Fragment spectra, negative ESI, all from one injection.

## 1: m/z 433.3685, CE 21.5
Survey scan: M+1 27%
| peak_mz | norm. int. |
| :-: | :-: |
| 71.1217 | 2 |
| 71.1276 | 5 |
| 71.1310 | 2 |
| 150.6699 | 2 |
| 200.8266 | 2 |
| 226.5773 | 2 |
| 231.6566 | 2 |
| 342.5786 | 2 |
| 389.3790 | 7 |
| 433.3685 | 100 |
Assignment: Ion formula C28H49O3-; adduct and structure open. A better scan would help confirm this. Eluted at 15.3 min.

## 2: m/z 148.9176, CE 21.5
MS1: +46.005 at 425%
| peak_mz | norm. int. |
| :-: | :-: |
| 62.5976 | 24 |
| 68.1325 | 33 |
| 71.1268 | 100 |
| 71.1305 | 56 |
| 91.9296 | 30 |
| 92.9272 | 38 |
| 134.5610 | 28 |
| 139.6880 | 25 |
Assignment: Reads as inorganic or metal-containing ion. A better scan would help confirm this. Eluted at 15.2 min.

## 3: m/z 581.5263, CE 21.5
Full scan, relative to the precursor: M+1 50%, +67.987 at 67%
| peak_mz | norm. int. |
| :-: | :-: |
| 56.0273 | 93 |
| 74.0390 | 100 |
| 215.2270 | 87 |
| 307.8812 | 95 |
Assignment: Tentative composition C35H69N2O4-. A better scan would help confirm this. Much of the strong signal is not assigned to this ion. Eluted at 15.2 min.

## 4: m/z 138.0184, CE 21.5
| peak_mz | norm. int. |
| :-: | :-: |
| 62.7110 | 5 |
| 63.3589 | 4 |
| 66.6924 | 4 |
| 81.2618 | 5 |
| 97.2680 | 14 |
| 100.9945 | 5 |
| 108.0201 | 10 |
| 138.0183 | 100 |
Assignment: Reads as inorganic or metal-containing ion. A better scan would help confirm this. Eluted at 15.1 min.

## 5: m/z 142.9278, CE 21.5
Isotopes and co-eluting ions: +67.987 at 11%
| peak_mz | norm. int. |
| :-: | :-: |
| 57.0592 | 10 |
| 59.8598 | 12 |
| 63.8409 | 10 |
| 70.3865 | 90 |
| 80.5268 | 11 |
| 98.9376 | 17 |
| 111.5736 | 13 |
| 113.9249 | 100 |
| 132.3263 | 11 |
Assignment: Reads as inorganic or metal-containing ion. A better scan would help confirm this. Eluted at 15.2 min.

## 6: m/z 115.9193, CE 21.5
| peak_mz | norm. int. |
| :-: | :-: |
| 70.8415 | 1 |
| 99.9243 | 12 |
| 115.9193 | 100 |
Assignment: Reads as inorganic or metal-containing ion. A better scan would help confirm this. Eluted at 15.2 min.

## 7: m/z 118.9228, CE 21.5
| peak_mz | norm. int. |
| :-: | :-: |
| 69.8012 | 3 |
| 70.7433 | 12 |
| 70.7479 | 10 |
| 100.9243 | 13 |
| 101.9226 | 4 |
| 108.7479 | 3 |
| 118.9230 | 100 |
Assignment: Reads as inorganic or metal-containing ion. A better scan would help confirm this. The spectrum may be mixed. Eluted at 15.1 min.

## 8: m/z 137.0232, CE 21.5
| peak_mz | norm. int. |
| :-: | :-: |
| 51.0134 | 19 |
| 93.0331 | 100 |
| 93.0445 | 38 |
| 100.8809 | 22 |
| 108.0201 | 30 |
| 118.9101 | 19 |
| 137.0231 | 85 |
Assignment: Losses from the precursor: CO2 to 93.0331. No confident formula. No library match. The spectrum may be mixed. Eluted at 15.2 min.

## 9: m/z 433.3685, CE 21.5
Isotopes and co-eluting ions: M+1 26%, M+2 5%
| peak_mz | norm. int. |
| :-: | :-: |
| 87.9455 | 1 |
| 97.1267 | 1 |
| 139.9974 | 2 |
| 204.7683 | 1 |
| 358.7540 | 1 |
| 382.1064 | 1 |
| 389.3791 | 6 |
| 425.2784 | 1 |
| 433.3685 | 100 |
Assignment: Tentative composition C28H49O3-. Eluted at 15.1 min.

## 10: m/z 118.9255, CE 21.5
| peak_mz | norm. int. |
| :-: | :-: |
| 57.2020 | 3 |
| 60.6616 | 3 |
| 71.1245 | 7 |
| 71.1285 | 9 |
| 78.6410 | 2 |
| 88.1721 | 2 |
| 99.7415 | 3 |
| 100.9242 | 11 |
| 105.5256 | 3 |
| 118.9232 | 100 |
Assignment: Reads as inorganic or metal-containing ion. A better scan would help confirm this. The spectrum may be mixed. Eluted at 15.1 min.

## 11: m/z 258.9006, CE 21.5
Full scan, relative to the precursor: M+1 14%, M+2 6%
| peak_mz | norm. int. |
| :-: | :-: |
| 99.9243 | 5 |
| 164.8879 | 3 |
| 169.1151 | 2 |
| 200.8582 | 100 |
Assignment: Reads as inorganic or metal-containing ion. A better scan would help confirm this. Eluted at 15.2 min.

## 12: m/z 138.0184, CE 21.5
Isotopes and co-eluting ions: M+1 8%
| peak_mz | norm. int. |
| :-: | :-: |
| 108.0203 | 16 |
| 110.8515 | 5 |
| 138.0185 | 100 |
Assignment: Reads as inorganic or metal-containing ion. A better scan would help confirm this. Eluted at 15.3 min.

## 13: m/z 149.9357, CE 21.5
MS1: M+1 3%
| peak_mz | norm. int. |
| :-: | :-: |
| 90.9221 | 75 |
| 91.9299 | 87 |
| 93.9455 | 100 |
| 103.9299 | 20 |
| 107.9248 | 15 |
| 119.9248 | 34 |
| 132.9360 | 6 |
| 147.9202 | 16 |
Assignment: Reads as inorganic or metal-containing ion. Eluted at 15.1 min.

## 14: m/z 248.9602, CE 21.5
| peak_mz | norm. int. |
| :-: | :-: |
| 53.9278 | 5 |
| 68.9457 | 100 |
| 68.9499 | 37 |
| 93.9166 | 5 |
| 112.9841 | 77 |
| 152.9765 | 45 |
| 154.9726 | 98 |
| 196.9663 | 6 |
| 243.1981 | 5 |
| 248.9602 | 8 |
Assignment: Reads as inorganic or metal-containing ion. Eluted at 15.2 min.

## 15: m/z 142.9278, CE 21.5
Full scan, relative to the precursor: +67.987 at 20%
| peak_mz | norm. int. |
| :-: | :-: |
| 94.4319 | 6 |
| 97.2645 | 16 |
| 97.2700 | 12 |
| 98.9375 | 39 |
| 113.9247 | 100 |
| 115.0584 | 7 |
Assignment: Reads as inorganic or metal-containing ion. A better scan would help confirm this. Eluted at 15.3 min.

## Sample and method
Source: Solanum lycopersicum
Mass spectrometer: Thermo Q Exactive Plus Orbitrap
Material: roots
Extract: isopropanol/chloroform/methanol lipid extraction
Method: C30 reversed phase, negative mode
Strain: Moneymaker
Treatment: control (no waterlogging)
Sample: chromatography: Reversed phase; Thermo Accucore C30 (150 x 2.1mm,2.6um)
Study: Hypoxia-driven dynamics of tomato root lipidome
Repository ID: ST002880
